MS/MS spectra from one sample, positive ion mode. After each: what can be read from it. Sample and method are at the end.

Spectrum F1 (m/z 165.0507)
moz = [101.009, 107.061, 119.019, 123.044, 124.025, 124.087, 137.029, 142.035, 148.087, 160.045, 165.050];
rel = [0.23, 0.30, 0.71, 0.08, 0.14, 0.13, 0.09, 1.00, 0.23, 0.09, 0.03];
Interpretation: Probably not a sample metabolite as such: magnesium adduct ion, MgC6H9N2O2+. Eluted at 7.3 min.

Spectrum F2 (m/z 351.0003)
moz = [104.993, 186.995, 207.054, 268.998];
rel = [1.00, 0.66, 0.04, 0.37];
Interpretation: Probably not a sample metabolite as such: salt cluster ion, C8H12O8Na5+. Eluted at 7.7 min.

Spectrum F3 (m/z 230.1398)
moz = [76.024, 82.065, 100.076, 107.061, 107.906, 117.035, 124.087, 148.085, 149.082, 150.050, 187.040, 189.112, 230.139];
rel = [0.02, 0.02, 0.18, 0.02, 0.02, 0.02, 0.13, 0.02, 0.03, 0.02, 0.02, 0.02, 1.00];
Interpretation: Fragments with one fitting formula: 124.087 C6H10N3+, 107.061 C6H7N2+, 100.076 C5H10NO+. Formula: undetermined. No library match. Eluted at 6.4 min.

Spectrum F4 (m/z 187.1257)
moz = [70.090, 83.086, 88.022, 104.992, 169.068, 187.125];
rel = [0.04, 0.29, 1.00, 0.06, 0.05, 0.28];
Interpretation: Ion C9H19N2S+, likely [M+H]+ of C9H18N2S; structure open. Eluted at 7.4 min.
Possible structures for C9H18N2S [M+H]+ (probability): 22% 3-cyclohexyl-1,1-dimethylthiourea, CN(C)C(=S)NC1CCCCC1; 3% 3-butyl-2,3,6,7-tetrahydro-1,4-thiazepin-5-amine, CCCCC1CSCCC(N)=N1; 75% none of these

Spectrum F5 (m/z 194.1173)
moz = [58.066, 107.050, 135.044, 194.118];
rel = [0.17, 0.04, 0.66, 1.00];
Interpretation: Neutral losses: C3H9N to 135.044. [M]+ of C11H16NO2; best candidate, uncertain: (4-carboxyphenyl)methyl-trimethylazanium, C[N+](C)(C)Cc1ccc(C(=O)O)cc1. Eluted at 7.3 min.
Possible structures for C11H16NO2 [M]+ (probability): 58% (4-carboxyphenyl)methyl-trimethylazanium, C[N+](C)(C)Cc1ccc(C(=O)O)cc1; 6% (3-carboxyphenyl)methyl-trimethylazanium, C[N+](C)(C)Cc1cccc(C(=O)O)c1; 36% none of these

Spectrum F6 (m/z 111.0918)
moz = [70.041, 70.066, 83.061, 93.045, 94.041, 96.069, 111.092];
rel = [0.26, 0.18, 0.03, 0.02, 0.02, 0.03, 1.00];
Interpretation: Neutral losses: C2H4 to 83.061. Best ion formula, uncertain: C6H11N2+. Eluted at 7.0 min.

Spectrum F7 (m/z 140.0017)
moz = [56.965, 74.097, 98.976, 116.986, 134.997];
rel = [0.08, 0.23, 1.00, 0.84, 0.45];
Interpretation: Likely inorganic or metal-containing ion. Eluted at 6.4 min.

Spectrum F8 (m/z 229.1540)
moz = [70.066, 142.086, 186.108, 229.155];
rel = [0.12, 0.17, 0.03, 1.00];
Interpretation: Ion C11H21N2O3+, likely [M+H]+ of C11H20N2O3; structure open. Likely class: Carboxylic acids and derivatives. Eluted at 7.0 min.
Possible structures for C11H20N2O3 [M+H]+ (probability): 11% CC(C)NC(=O)C1CCCN1C(=O)C(C)O; 89% none of these

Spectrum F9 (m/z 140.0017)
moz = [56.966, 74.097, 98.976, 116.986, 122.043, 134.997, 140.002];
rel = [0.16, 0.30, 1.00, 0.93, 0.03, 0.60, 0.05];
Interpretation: Likely inorganic or metal-containing ion. Eluted at 7.0 min.

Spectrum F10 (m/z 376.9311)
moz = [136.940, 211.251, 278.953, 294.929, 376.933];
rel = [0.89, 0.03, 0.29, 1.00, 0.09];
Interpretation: Likely inorganic or metal-containing ion. Eluted at 6.7 min.

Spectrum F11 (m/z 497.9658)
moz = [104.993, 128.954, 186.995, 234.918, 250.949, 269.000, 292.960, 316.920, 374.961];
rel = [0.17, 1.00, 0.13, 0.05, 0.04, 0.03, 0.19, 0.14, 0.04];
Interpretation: Likely inorganic or metal-containing ion. Eluted at 7.7 min.

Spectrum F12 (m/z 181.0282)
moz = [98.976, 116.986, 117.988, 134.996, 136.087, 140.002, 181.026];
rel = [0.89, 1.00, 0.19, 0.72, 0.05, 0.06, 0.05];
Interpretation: Likely inorganic or metal-containing ion. Eluted at 7.3 min.

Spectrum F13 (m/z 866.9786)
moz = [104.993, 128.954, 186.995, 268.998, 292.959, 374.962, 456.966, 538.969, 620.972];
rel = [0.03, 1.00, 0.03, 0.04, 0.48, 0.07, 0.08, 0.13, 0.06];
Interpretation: Probably not a sample metabolite as such: salt cluster ion, C16H26N2O23Na11+. Eluted at 7.6 min.

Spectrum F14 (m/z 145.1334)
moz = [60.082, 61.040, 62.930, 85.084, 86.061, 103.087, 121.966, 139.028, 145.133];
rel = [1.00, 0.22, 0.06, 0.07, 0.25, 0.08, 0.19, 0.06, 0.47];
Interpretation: Neutral losses: C3H9N to 86.061. Tentatively 1,3-Dipropan-2-ylurea, CC(C)NC(=O)NC(C)C or a related isomer (C7H16N2O, [M+H]+). Likely class: Organic carbonic acids and derivatives. Eluted at 6.4 min.
Possible structures for C7H16N2O [M+H]+ (probability): 40% 1,3-Dipropan-2-ylurea, CC(C)NC(=O)NC(C)C; 60% none of these

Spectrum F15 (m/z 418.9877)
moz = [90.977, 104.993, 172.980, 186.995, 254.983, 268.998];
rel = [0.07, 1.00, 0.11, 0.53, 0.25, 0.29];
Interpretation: Ranked ion formulas (unconfirmed): C12H12N4O7PS2+ 0.25. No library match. Eluted at 7.6 min.

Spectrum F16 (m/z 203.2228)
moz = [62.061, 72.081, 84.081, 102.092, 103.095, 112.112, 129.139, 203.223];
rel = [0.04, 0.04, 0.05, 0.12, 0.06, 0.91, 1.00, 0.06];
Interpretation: Best ion formula, uncertain: C10H27N4+. The call may need more than this one scan. Eluted at 6.4 min.

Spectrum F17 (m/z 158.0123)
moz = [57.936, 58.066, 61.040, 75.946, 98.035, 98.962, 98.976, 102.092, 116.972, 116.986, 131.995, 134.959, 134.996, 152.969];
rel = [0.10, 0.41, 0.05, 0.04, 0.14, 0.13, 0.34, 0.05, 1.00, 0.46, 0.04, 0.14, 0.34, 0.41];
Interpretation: Likely inorganic or metal-containing ion. Eluted at 6.5 min.

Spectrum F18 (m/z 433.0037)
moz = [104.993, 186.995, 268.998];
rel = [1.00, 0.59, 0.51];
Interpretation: Probably not a sample metabolite as such: salt cluster ion, C10H15O10Na6+. Eluted at 7.5 min.

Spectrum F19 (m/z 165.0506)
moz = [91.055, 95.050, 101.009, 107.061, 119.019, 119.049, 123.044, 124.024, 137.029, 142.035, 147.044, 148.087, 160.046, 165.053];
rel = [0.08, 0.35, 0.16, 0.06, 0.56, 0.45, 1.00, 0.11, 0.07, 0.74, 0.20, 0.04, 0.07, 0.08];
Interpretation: Probably not a sample metabolite as such: magnesium adduct ion, MgC6H9N2O2+. Eluted at 6.9 min.

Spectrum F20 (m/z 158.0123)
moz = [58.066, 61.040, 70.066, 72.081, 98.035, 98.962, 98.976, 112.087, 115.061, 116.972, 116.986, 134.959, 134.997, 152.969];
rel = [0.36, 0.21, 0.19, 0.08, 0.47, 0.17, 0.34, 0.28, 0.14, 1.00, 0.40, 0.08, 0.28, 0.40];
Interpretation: Likely inorganic or metal-containing ion. Eluted at 7.2 min.

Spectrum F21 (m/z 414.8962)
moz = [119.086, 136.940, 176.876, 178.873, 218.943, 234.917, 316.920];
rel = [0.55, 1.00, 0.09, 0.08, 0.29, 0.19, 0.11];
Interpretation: Neutral losses: H3PO4 to 316.920. Fragments with one fitting formula: 119.086 C9H11+. Formula: undetermined. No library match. Eluted at 6.7 min.

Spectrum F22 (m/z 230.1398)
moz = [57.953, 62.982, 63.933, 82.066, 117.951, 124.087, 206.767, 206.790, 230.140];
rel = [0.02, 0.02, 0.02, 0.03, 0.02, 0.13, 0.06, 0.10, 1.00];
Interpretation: Best ion formula, uncertain: C12H16N5+. This scan alone may not settle the call. Eluted at 7.2 min.

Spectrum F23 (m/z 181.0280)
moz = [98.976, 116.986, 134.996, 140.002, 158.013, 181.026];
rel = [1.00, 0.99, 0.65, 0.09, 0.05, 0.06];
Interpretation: Probably not a sample metabolite as such: calcium adduct ion, CaC9H10Na+. Eluted at 6.7 min.

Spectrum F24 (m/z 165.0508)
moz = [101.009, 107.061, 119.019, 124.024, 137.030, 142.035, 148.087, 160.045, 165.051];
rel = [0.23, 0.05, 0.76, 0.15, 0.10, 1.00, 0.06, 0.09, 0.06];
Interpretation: Probably not a sample metabolite as such: magnesium adduct ion, MgC6H9N2O2+. Eluted at 6.5 min.

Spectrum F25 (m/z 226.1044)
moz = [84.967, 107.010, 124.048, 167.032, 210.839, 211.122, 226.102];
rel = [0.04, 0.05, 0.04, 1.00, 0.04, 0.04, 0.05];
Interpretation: Neutral losses: C3H9N to 167.032. Best ion formula, uncertain: C9H17NNaO4+. Eluted at 6.9 min.

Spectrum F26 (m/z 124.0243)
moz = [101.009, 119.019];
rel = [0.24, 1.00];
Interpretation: Probably not a sample metabolite as such: magnesium adduct ion, MgC4H6NO2+. This scan alone may not settle the call. Eluted at 6.9 min.

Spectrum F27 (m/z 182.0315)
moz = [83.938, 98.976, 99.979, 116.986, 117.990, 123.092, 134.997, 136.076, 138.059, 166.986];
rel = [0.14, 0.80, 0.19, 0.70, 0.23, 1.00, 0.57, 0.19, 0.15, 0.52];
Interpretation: Formula: undetermined. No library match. Eluted at 6.4 min.

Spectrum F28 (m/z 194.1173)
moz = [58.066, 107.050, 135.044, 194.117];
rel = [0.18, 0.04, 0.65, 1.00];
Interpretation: Neutral losses: C3H9N to 135.044. [M]+ of C11H16NO2; best candidate, uncertain: (4-carboxyphenyl)methyl-trimethylazanium, C[N+](C)(C)Cc1ccc(C(=O)O)cc1. Eluted at 6.9 min.
Possible structures for C11H16NO2 [M]+ (probability): 58% (4-carboxyphenyl)methyl-trimethylazanium, C[N+](C)(C)Cc1ccc(C(=O)O)cc1; 6% (3-carboxyphenyl)methyl-trimethylazanium, C[N+](C)(C)Cc1cccc(C(=O)O)c1; 36% none of these

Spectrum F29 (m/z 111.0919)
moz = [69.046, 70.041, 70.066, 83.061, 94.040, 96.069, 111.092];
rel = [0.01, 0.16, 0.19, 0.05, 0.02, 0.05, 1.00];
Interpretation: Neutral losses: C2H4 to 83.061. Best ion formula, uncertain: C6H11N2+. Eluted at 6.3 min.

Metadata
Organism or sample type: Homo sapiens
MS platform: Q-Exactive HF
Treatment: before mindfulness training (control)
Time: before training
Study: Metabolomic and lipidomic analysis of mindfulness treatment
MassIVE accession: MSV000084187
